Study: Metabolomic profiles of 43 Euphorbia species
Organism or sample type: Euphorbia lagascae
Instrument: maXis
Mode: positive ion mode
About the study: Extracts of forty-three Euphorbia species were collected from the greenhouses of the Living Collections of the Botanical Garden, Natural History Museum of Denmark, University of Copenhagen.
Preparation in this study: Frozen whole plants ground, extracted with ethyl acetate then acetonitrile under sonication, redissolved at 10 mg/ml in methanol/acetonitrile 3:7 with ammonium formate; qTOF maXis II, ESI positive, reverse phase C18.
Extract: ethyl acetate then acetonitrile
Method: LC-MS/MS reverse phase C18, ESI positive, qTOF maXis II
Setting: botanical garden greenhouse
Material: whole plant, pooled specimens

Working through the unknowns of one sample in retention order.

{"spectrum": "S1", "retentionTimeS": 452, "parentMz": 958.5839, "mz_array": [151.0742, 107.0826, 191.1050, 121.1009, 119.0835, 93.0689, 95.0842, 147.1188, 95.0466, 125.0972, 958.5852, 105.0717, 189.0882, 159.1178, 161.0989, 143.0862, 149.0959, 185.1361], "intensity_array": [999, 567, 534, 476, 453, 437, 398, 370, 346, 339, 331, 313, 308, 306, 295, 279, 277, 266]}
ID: By mass alone: 95.0842 C7H11+, 93.0689 C7H9+. Formula: undetermined. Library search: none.

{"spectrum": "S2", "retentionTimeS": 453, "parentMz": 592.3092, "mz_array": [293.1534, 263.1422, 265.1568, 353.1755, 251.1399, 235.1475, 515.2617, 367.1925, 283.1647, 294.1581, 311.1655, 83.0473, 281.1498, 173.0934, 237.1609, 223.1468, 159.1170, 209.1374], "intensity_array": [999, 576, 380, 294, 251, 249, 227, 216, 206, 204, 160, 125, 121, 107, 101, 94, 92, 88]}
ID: Ion C31H46NO10+, likely [M+NH4]+ of C31H42O10; structure open.
Fragment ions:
m/z 209.1374 C9H21O5+
m/z 223.1468 C17H19+
m/z 235.1475 C18H19+
m/z 237.1609 C18H21+
m/z 251.1399 C18H19O+
m/z 263.1422 C19H19O+
m/z 265.1568 C19H21O+
m/z 311.1655 C23H21N+•
m/z 367.1925 C16H31O9+
m/z 515.2617 C29H39O8+ (loss of C2H7NO2)

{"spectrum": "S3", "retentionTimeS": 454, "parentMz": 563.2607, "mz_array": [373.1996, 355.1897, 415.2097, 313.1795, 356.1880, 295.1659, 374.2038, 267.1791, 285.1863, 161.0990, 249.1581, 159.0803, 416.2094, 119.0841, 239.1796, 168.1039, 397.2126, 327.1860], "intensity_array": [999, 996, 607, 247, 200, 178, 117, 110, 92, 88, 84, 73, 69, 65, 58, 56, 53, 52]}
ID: Ion formula probably C33H39O8+. This scan alone may not settle the call.
Fragment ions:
m/z 119.0841 C9H11+
m/z 267.1791 C12H27O6+
m/z 295.1659 C20H23O2+
m/z 355.1897 C22H27O4+
m/z 373.1996 C22H29O5+ (loss of C11H10O3)
m/z 397.2126 C28H29O2+ (loss of C5H10O6)
m/z 415.2097 C24H31O6+ (loss of C9H8O2)

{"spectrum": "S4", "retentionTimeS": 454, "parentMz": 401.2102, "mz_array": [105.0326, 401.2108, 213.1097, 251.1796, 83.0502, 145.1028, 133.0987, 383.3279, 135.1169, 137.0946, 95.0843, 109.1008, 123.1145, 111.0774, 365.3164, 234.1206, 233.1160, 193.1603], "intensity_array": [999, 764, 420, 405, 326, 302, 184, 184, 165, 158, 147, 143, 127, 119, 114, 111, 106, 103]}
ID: By mass alone: 109.1008 C8H13+, 95.0843 C7H11+. Formula: undetermined. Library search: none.

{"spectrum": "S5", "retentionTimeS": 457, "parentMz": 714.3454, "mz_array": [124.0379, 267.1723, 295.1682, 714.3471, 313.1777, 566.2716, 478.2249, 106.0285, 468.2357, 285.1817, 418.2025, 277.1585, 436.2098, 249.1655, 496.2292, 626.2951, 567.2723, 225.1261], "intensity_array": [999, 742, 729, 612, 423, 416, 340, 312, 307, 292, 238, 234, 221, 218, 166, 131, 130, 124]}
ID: Ion formula probably C38H52NO12+.
Fragment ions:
m/z 106.0285 C6H4NO+
m/z 124.0379 C6H6NO2+
m/z 225.1261 C16H17O+
m/z 267.1723 C19H23O+
m/z 285.1817 C19H25O2+
m/z 295.1682 C20H23O2+
m/z 313.1777 C20H25O3+
m/z 418.2025 C19H32NO9+
m/z 436.2098 C26H30NO5+
m/z 468.2357 C27H34NO6+
m/z 478.2249 C21H36NO11+
m/z 496.2292 C28H34NO7+
m/z 566.2716 C32H40NO8+ (loss of C6H12O4)
m/z 714.3471 C38H52NO12+ precursor

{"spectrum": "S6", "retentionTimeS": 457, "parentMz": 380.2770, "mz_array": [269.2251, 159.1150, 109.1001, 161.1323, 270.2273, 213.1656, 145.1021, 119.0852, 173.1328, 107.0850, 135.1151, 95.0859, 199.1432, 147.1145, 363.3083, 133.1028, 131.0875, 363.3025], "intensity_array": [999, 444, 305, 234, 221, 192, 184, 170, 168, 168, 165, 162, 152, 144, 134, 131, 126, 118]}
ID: Ion C22H38NO4+, likely [M+NH4]+ of C22H34O4; structure open.
Fragment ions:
m/z 107.0850 C8H11+
m/z 109.1001 C8H13+
m/z 119.0852 C9H11+
m/z 159.1150 C12H15+
m/z 269.2251 C20H29+ (loss of C2H9NO4)

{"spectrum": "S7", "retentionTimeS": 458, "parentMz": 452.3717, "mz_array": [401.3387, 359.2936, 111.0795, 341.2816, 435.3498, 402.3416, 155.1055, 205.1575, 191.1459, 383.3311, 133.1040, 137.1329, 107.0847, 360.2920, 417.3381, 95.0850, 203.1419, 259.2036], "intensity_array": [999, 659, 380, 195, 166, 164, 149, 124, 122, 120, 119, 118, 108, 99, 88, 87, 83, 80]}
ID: Ion formula probably C27H50NO4+.

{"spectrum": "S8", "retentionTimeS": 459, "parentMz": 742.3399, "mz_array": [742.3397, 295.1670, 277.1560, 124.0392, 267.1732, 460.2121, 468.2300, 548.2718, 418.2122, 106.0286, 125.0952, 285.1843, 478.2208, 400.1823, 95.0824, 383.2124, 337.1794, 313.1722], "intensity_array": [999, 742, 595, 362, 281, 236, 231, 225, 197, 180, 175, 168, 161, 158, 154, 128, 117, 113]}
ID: By mass alone: 125.0952 C8H13O+, 124.0392 C6H6NO2+. Candidate ion formulas, none certain: C37H53NNaO13+ (96% of fragment height). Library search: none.

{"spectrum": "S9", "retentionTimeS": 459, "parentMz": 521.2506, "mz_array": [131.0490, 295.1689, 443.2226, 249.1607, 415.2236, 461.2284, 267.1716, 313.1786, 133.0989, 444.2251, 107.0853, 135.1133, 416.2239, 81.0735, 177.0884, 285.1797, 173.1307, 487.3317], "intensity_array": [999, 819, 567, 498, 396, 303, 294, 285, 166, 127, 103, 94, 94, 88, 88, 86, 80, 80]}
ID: Ion formula probably C31H37O7+. Class: Prenol lipids.
Fragment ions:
m/z 107.0853 C8H11+
m/z 131.0490 C9H7O+
m/z 173.1307 C13H17+
m/z 249.1607 C19H21+
m/z 267.1716 C19H23O+
m/z 313.1786 C20H25O3+
m/z 415.2236 C28H31O3+ (loss of C3H6O4)
m/z 461.2284 C29H33O5+ (loss of C2H4O2)

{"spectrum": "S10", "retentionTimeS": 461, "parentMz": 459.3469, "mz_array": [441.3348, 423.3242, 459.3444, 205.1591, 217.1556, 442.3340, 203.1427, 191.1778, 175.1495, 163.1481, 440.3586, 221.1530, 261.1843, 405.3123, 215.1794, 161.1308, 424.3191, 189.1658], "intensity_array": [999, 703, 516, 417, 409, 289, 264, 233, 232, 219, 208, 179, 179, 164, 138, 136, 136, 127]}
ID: Ion formula probably C29H47O4+.

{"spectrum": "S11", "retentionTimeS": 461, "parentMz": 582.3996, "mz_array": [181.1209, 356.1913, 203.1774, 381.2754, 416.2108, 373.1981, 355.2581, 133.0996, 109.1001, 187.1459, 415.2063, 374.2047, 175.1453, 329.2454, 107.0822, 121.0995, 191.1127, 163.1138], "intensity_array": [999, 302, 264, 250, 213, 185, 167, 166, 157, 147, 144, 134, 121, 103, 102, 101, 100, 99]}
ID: Ion formula probably C32H56NO8+.
Fragment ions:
m/z 109.1001 C8H13+
m/z 181.1209 C11H17O2+
m/z 187.1459 C14H19+
m/z 203.1774 C15H23+
m/z 329.2454 C22H33O2+

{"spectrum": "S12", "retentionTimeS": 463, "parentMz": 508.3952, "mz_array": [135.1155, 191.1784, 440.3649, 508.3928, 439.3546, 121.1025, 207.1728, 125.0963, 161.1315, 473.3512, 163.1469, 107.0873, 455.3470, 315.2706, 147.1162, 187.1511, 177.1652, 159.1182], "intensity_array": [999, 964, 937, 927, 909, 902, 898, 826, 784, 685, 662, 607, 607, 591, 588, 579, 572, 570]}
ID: Ion formula probably C30H54NO5+. This scan alone may not settle the call.

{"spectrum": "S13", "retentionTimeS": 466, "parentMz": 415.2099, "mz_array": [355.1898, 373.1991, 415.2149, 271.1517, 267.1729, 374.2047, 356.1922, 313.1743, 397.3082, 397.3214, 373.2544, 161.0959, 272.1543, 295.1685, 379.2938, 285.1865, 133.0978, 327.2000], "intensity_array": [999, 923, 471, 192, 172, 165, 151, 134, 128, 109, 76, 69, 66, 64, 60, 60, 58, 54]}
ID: Ion formula probably C24H31O6+.

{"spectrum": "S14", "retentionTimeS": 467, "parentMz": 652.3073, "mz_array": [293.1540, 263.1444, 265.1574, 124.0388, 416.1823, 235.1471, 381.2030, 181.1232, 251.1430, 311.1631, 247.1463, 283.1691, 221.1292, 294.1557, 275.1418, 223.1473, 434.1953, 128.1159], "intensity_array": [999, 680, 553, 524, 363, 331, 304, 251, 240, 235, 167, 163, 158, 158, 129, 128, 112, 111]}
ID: The ion is C36H46NO10+. Class: Carboxylic acids and derivatives.
Fragment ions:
m/z 124.0388 C6H6NO2+
m/z 223.1473 C17H19+
m/z 235.1471 C18H19+
m/z 247.1463 C19H19+
m/z 265.1574 C19H21O+
m/z 275.1418 C20H19O+
m/z 311.1631 C20H23O3+
m/z 381.2030 C24H29O4+
m/z 416.1823 C26H26NO4+
m/z 434.1953 C26H28NO5+

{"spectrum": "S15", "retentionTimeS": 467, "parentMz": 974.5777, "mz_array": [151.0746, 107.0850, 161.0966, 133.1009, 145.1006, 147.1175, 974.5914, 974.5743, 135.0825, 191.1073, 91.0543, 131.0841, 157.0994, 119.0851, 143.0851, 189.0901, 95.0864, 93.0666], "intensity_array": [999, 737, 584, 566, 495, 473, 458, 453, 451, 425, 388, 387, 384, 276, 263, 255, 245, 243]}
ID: By mass alone: 157.0994 C12H13+, 145.1006 C11H13+, 143.0851 C11H11+, 131.0841 C10H11+, 119.0851 C9H11+, 107.0850 C8H11+, 91.0543 C7H7+. Possible markers: 91.0543 (benzyl or tropylium). Formula: undetermined. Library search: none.

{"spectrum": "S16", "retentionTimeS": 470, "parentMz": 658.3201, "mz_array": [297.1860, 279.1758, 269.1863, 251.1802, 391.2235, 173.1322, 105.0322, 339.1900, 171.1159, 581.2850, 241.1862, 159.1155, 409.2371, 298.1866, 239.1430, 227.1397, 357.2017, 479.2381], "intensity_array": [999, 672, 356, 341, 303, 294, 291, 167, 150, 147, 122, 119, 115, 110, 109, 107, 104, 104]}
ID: By mass alone: 171.1159 C13H15+, 159.1155 C12H15+. Formula: undetermined. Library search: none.

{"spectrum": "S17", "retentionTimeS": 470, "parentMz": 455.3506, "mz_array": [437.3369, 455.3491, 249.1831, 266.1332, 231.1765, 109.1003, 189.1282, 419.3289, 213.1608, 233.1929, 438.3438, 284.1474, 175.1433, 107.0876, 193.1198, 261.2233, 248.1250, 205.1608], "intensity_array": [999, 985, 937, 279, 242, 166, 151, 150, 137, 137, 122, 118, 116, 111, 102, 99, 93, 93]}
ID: The ion is C30H47O3+. This scan alone may not settle the call.
Fragment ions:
m/z 109.1003 C8H13+
m/z 193.1198 C12H17O2+
m/z 249.1831 C16H25O2+
m/z 419.3289 C30H43O+ (loss of 2 H2O)
m/z 437.3369 C30H45O2+ (loss of H2O)
m/z 438.3438 C30H46O2+•
m/z 455.3491 C30H47O3+ precursor

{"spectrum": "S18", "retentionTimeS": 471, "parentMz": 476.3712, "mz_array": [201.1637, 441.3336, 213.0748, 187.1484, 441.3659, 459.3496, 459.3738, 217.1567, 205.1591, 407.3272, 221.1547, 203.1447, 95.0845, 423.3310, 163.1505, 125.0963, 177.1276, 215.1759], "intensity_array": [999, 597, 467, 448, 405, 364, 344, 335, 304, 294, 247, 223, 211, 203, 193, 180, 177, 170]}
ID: Ion formula probably C29H50NO4+.

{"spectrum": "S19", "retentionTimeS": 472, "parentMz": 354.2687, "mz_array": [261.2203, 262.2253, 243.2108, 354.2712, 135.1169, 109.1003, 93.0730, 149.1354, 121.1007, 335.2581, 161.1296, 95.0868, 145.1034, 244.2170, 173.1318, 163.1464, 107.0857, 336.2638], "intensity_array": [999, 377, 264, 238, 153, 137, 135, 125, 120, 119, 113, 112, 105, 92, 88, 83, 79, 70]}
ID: By mass alone: 109.1003 C8H13+. Formula: undetermined. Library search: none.

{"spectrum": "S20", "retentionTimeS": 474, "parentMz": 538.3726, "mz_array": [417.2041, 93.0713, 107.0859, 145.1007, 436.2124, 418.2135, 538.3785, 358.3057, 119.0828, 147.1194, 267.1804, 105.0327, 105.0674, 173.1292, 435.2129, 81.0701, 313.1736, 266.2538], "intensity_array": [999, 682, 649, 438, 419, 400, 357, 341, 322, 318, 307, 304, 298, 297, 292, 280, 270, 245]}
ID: Ion formula probably C30H52NO7+.

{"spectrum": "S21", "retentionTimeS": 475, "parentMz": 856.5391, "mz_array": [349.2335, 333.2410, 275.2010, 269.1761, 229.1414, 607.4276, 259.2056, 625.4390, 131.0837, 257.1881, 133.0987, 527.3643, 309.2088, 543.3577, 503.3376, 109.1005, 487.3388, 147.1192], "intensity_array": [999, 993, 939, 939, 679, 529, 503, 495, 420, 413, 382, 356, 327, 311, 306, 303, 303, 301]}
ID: By mass alone: 131.0837 C10H11+, 109.1005 C8H13+. Formula: undetermined. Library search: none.

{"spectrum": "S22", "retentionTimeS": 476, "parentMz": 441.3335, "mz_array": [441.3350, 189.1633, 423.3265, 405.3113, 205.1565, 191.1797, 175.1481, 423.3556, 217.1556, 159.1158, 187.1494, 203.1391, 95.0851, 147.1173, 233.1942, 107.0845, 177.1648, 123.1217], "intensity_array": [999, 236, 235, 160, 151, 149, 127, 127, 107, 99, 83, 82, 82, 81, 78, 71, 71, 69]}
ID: The ion is C29H45O3+.

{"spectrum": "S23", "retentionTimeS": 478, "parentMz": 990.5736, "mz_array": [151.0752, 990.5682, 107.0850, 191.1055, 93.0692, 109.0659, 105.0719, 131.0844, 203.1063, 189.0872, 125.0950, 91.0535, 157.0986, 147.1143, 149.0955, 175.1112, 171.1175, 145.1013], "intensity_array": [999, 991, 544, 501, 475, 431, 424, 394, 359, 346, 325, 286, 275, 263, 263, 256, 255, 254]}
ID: By mass alone: 149.0955 C10H13O+, 131.0844 C10H11+, 107.0850 C8H11+, 93.0692 C7H9+, 91.0535 C7H7+. Possible markers: 91.0535 (benzyl or tropylium). Formula: undetermined. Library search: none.

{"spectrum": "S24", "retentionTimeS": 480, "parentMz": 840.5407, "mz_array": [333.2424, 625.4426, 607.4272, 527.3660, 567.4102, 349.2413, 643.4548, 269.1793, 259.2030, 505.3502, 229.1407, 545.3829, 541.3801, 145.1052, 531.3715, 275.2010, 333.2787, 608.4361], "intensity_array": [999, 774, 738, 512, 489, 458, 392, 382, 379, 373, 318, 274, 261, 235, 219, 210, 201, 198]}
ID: Formula: undetermined. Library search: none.

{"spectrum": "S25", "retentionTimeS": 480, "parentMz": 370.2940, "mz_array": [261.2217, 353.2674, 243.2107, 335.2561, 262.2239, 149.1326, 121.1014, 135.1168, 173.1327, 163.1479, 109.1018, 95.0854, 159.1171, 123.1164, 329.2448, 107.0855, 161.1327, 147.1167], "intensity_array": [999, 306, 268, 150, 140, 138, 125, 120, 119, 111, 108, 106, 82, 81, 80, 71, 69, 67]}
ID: Ion formula probably C21H40NO4+. This spectrum alone may not be enough to confirm it.
